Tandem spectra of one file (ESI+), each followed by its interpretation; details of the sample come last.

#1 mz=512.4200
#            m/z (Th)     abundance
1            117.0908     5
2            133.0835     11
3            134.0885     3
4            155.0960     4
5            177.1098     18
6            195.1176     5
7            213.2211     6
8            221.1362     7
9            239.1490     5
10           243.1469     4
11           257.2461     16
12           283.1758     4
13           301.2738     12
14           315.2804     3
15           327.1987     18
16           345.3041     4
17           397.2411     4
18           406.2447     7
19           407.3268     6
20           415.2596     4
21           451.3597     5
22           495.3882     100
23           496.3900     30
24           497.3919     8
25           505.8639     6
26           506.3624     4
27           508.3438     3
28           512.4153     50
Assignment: Precursor loses NH3 to 495.3882. Ion C26H58NO8+, likely [M+NH4]+ of C26H54O8; structure open. This scan alone may not settle the call. tR 6.6 min.
Ranked candidates for C26H54O8 [M+NH4]+: 42% Dodecylheptaglycol, CCCCCCCCCCCCOCCOCCOCCOCCOCCOCCOCCO; 58% other

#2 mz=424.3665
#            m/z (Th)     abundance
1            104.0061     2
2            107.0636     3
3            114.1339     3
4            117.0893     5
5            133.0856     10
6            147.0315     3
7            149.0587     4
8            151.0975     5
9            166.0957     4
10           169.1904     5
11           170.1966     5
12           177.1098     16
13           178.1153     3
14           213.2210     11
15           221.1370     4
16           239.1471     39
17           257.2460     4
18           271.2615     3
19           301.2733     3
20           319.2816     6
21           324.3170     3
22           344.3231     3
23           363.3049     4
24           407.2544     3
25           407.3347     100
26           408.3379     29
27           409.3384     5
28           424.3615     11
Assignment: [M+NH4]+ of C22H46O6; a weak lead is Laureth-5, CCCCCCCCCCCCOCCOCCOCCOCCOCCO or something close to it. tR 6.6 min.
Ranked candidates for C22H46O6 [M+NH4]+: 63% Laureth-5, CCCCCCCCCCCCOCCOCCOCCOCCOCCO; 3% CCCCCCC(C)CCCCOCCOCCOCCOCCOCCO; 34% other

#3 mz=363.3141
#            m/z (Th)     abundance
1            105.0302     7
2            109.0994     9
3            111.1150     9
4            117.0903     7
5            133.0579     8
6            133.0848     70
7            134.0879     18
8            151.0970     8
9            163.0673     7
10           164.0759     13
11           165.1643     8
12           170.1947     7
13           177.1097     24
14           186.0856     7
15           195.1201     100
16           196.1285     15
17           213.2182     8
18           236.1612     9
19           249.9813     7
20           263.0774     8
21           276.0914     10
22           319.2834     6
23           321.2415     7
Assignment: Peaks explained: 213.2182 C14H29O+, 195.1201 C8H19O5+, 165.1643 C12H21+, 151.0970 C6H15O4+, 111.1150 C8H15+, 109.0994 C8H13+. [M+H]+ of C20H42O5; a weak lead is 3,6,9,12-Tetraoxatetracosan-1-ol, CCCCCCCCCCCCOCCOCCOCCOCCO or something close to it. Class: Organooxygen compounds. tR 6.7 min.
Ranked candidates for C20H42O5 [M+H]+: 55% 3,6,9,12-Tetraoxatetracosan-1-ol, CCCCCCCCCCCCOCCOCCOCCOCCO; 4% 2-[2-[2-[2-(3-methylundecoxy)ethoxy]ethoxy]ethoxy]ethanol, CCCCCCCCC(C)CCOCCOCCOCCOCCO; 4% 2-[2-[2-[2-(5-methylundecoxy)ethoxy]ethoxy]ethoxy]ethanol, CCCCCCC(C)CCCCOCCOCCOCCOCCO; 37% other

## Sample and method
Organism: Homo sapiens
MS platform: maXis
Material: skin swab
Dataset: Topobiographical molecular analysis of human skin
